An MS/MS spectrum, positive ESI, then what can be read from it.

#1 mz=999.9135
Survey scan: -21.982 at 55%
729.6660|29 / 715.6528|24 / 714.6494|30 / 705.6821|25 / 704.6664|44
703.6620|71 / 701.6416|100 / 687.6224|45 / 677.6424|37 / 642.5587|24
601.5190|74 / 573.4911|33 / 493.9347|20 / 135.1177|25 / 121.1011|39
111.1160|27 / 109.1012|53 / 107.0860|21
Tentative composition C64H120NO6+. Observed at 21.7 min. CE 30.

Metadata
Organism: Caenorhabditis elegans
MS platform: Thermo Orbitrap ID-X Tribrid
Sample: time: day 1 adult; medium: NGM plates with OP50, 51 mM NaCl; material: whole worms (day 1 adults); method: positive mode lipidomics, C18; genotype: wild type; sample source: C.Elegans tissue
Title: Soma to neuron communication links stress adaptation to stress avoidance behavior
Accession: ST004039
